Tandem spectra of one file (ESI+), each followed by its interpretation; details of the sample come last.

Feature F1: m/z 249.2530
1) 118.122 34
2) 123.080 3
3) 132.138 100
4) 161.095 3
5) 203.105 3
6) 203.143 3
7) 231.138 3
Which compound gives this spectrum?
By mass alone: 132.138 C7H18NO+, 118.122 C6H16NO+. No formula scored well. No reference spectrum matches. tR 31.1 min.

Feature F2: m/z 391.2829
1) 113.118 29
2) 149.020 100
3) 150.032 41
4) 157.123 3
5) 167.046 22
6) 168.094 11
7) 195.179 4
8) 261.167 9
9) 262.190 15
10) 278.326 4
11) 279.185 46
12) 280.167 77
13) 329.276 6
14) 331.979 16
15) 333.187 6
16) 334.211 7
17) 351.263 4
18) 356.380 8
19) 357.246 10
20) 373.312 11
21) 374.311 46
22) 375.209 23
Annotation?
Best ion formula, uncertain: C24H39O4+. Much of the strong signal is not assigned to this ion. tR 32.0 min.

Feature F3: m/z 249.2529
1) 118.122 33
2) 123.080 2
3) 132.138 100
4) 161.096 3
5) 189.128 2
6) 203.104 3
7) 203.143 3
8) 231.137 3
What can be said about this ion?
By mass alone: 132.138 C7H18NO+, 118.122 C6H16NO+. No formula scored well. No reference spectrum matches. tR 32.0 min.

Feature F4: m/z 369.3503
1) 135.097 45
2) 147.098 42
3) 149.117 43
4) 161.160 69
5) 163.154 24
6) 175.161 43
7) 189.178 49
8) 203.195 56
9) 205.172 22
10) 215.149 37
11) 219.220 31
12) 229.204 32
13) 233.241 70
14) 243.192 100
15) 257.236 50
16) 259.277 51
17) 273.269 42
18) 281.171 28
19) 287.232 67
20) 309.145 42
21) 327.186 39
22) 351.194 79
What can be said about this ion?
Composition C27H45+; not identified further. A better scan would help confirm this. Much of the strong signal is not assigned to this ion. tR 31.0 min.

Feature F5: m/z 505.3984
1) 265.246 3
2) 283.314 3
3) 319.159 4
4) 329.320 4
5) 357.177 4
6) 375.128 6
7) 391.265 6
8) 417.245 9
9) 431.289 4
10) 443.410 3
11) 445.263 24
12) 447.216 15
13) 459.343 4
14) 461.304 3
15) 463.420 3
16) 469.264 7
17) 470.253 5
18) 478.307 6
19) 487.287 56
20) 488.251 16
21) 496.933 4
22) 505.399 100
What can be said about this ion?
Best ion formula, uncertain: C30H53N2O4+. A better scan would help confirm this. tR 31.4 min.

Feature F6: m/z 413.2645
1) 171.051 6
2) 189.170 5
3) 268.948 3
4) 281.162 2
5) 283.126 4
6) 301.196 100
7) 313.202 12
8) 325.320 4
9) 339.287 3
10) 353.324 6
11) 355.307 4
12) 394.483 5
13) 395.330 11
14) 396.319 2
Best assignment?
Best ion formula, uncertain: C24H38NaO4+. This ion alone may not settle the call. tR 31.1 min.

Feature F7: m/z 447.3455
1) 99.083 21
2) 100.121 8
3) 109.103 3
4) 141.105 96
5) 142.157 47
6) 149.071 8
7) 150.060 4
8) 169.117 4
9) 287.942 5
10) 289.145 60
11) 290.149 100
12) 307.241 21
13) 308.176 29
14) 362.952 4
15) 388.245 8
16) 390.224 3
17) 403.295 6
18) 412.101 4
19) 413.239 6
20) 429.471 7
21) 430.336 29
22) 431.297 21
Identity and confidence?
Best ion formula, uncertain: C28H47O4+. A better scan would help confirm this. Much of the strong signal is not assigned to this ion. tR 32.0 min.

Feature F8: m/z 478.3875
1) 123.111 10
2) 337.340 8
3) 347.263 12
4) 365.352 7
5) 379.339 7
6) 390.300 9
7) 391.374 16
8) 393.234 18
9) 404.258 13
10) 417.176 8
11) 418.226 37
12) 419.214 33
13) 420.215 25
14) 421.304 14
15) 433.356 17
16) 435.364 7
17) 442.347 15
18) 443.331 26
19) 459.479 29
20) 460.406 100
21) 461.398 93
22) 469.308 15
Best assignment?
Best ion formula, uncertain: C29H52NO4+. Much of the strong signal is not assigned to this ion. tR 31.5 min.

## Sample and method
Source: Homo sapiens
Acquired on: LTQ Velos ETD
Material: blood plasma
Method: LC-MS/MS lipidomics, positive mode
Study: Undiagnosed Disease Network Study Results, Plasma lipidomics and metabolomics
